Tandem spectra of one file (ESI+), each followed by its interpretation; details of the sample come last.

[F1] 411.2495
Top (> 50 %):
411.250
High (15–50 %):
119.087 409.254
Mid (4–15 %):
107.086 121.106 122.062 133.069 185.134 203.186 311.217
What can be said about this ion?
Ion formula C24H36NaO4+; adduct and structure open. Another ion of the same compound would help confirm this. Elutes at 6.3 min.

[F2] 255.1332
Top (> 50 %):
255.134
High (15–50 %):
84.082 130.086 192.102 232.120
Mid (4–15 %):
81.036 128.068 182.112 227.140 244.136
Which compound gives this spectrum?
Mass differences fit CO to 227.140. C12H19N2O4+; most likely C12H18N2O4 as [M+H]+. No structure assigned. Elutes at 6.4 min.

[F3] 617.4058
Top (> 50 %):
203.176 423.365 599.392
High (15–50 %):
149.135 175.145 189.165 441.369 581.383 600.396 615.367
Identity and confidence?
Mass differences fit 2 H2O to 581.383. Elutes at 6.4 min.

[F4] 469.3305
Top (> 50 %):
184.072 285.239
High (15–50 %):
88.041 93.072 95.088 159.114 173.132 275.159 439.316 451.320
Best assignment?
Mass differences fit H2O to 451.320. By mass alone: 173.132 C13H17+. Elutes at 6.5 min.

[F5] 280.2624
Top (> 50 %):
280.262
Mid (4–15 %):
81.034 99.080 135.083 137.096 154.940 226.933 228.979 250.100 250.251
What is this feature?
Main product ions: 137.096 C9H13O+, 99.080 C6H11O+. Ion formula probably C18H34NO+. Elutes at 6.6 min.

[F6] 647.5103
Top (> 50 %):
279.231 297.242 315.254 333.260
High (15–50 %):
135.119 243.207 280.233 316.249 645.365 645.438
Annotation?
Unknown. Elutes at 6.8 min.

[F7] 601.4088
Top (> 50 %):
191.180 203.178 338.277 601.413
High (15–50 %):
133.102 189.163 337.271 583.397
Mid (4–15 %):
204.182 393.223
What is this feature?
Mass differences fit H2O to 583.397. Elutes at 7.1 min.

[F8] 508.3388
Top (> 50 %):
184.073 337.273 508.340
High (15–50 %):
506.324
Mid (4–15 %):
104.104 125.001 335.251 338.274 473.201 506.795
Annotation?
Assigned ions: 337.273 C21H37O3+, 184.073 C5H15NO4P+. A weak lead: LPC 17:1, C25H50NO7P, [M+H]+. Elutes at 7.3 min.

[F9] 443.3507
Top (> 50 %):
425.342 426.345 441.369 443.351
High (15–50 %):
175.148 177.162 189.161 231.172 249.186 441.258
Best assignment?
Mass differences fit H2O to 425.342. Ion formula C29H47O3+; adduct and structure open. This scan alone may not settle the call. Elutes at 7.5 min.

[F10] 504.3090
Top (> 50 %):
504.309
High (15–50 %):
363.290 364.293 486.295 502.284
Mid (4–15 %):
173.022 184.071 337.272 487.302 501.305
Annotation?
Mass differences fit C2H8NO4P to 363.290. Ion formula C25H47NO7P+; adduct and structure open. This scan alone may not settle the call. Elutes at 7.5 min.

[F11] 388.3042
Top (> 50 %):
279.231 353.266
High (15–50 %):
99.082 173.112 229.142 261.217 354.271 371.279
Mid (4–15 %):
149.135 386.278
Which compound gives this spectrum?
Mass differences fit NH3 to 371.279, H2O + NH3 to 353.266. Main product ions: 371.279 C21H39O5+, 353.266 C21H37O4+, 279.231 C18H31O2+, 229.142 C12H21O4+. C21H42NO5+; most likely C21H38O5 as [M+NH4]+. No structure assigned. Elutes at 7.6 min.

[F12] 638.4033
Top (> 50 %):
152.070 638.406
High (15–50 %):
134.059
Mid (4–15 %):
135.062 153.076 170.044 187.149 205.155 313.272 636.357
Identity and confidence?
Tentatively CNc1ccccc1C(=O)OC1CC2(C)C(O)CC3(C)C(C(=O)CC4C5(C)CCC(O)C(C)(CO)C5CCC43C)C2CC1(C)C=O or a related isomer (C38H55NO7, [M+H]+). Likely class: Prenol lipids. Elutes at 7.6 min.
Possible structures for C38H55NO7 [M+H]+ (probability): 44% CNc1ccccc1C(=O)OC1CC2(C)C(O)CC3(C)C(C(=O)CC4C5(C)CCC(O)C(C)(CO)C5CCC43C)C2CC1(C)C=O; 18% CNc1ccccc1C(=O)OC1CC2(C)C(O)CC3(C)C4(C)CCC5C(C)(CO)C(O)CCC5(C)C4CC4OC43C2CC1(C)C=O; 38% not listed

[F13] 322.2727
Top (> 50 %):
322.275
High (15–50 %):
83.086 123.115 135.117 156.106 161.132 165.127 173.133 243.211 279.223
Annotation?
Main product ions: 161.132 C12H17+, 135.117 C10H15+. Ion formula C20H36NO2+; adduct and structure open. Elutes at 7.9 min.

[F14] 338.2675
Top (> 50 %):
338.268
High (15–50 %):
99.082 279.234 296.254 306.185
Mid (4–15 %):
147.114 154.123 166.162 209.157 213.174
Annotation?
Ion formula probably C20H36NO3+. Elutes at 8.3 min.

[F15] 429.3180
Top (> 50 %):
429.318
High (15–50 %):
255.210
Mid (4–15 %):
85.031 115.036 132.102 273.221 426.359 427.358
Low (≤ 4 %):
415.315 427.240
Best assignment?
By mass alone: 132.102 C6H14NO2+. Elutes at 8.3 min.

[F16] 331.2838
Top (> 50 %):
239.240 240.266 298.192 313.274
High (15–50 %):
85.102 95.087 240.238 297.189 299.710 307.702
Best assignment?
Mass differences fit H2O to 313.274. Assigned ions: 313.274 C19H37O3+, 85.102 C6H13+. Ion formula probably C19H39O4+. Much of the strong signal is not assigned to this ion. Elutes at 8.3 min.

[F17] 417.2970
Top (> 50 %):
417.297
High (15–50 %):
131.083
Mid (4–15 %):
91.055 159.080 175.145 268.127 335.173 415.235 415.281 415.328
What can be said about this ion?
Fragments: 159.080 C11H11O+, 91.055 C7H7+. Ion formula probably C26H41O4+. Elutes at 8.9 min.

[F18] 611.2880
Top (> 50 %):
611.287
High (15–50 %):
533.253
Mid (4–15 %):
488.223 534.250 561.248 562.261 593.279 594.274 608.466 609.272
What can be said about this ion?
Mass differences fit H2O to 593.279. Ion formula probably C35H39N4O6+. This scan alone may not settle the call. Elutes at 9.1 min.

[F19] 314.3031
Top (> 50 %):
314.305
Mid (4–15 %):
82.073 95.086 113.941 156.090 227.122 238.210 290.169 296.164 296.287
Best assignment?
Ion formula probably C19H40NO2+. This scan alone may not settle the call. Elutes at 9.4 min.

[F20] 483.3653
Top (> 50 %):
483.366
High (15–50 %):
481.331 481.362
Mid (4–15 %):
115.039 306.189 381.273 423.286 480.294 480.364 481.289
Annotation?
By mass alone: 115.039 C5H7O3+. Elutes at 9.5 min.

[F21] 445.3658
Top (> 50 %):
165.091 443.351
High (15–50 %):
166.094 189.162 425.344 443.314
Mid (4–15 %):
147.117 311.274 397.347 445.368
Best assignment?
Ion formula probably C29H49O3+. Elutes at 9.7 min.

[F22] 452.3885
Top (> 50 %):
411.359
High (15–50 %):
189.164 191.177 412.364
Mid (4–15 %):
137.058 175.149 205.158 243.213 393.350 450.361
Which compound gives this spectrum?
Candidate ion formulas, none certain: C31H50NO+ (score 0.30, explains 37%). Elutes at 9.7 min.

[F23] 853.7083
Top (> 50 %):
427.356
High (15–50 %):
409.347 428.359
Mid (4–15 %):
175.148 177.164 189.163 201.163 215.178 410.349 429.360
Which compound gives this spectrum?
Fragments: 427.356 C29H47O2+, 409.347 C29H45O+, 201.163 C15H21+, 175.148 C13H19+. Ion formula probably C58H93O4+. Elutes at 9.9 min.

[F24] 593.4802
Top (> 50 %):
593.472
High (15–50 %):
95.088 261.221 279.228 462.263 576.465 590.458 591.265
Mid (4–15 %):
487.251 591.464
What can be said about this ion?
Unassigned. Elutes at 10.0 min.

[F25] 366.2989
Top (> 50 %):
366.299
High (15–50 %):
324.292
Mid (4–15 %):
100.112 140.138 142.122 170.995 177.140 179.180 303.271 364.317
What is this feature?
Ion formula probably C22H40NO3+. Elutes at 10.2 min.

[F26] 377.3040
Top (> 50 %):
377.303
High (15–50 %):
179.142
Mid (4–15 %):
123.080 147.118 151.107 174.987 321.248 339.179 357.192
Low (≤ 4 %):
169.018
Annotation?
Fragment formulas: 179.142 C12H19O+, 123.080 C8H11O+. Ion formula C24H41O3+; adduct and structure open. Elutes at 10.4 min.

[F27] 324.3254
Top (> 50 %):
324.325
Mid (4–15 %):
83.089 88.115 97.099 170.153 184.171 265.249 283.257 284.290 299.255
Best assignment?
Ion formula probably C21H42NO+. This scan alone may not settle the call. Elutes at 10.5 min.

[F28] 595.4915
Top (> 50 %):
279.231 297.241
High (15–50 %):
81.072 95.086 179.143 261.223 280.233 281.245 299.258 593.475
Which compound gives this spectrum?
C36H67O6+; most likely C36H66O6 as [M+H]+. No structure assigned. Elutes at 10.7 min.
Possible structures for C36H66O6 [M+H]+ (probability): 7% CCCCCCC(O)CC1OC1CCCCCCCC(=O)OC(CC=CCCCCCCCC(=O)O)CCCCCC; 93% not listed

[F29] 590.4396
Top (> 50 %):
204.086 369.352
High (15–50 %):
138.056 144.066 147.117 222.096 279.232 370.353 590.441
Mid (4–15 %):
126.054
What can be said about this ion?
Tentatively CC(=O)NC1C(OC2CCC3(C)C(=CCC4C3CCC3(C)C(C(C)CCCC(C)C)CCC43)C2)OC(CO)C(O)C1O (C35H59NO6, [M+H]+). Elutes at 10.7 min.
Possible structures for C35H59NO6 [M+H]+ (probability): 68% CC(=O)NC1C(OC2CCC3(C)C(=CCC4C3CCC3(C)C(C(C)CCCC(C)C)CCC43)C2)OC(CO)C(O)C1O; 32% not listed

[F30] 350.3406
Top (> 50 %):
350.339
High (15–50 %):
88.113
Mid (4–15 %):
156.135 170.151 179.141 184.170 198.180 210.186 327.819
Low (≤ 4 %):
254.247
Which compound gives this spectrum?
Fragment formulas: 254.247 C16H32NO+, 210.186 C13H24NO+, 184.170 C11H22NO+. Ion formula C23H44NO+; adduct and structure open. Elutes at 10.8 min.

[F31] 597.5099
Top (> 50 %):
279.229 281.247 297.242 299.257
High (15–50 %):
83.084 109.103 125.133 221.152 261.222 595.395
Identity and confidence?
Ion formula probably C36H69O6+. This scan alone may not settle the call. Elutes at 10.8 min.

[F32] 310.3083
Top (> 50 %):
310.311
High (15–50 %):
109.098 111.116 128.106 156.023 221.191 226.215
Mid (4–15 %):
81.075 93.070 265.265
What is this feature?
Ion formula probably C20H40NO+. This scan alone may not settle the call. Elutes at 10.8 min.

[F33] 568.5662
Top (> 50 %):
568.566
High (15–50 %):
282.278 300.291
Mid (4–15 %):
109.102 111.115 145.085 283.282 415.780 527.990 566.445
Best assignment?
Fragment formulas: 282.278 C18H36NO+, 145.085 C7H13O3+. Ion formula probably C36H74NO3+. Elutes at 11.0 min.

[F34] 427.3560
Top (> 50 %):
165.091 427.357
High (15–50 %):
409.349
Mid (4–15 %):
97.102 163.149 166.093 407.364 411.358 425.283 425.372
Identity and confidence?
C29H47O2+; most likely C29H46O2 as [M+H]+. No structure assigned. Likely class: Prenol lipids. Elutes at 11.2 min.
Possible structures for C29H46O2 [M+H]+ (probability): 31% CC(C)=CCCC(C)=CCCC(C)CCCC1(C)CCc2c(C)c(O)c(C)c(C)c2O1; 10% Cc1c(C)c2c(c(C)c1O)CCC(C)(CCCC(C)CC=CC(C)C=CCC(C)C)O2; 6% C=CC(C(C)CCC=C(C)CCCC(C)C)C1(C)CCc2c(C)c(O)c(C)c(C)c2O1; 3% CC(C)=CCCC(C)CCCC(C)=CCCC1(C)CCc2c(C)c(O)c(C)c(C)c2O1 (in silico); 50% not listed

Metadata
Organism: Mus musculus
Acquired on: maXis
Preparation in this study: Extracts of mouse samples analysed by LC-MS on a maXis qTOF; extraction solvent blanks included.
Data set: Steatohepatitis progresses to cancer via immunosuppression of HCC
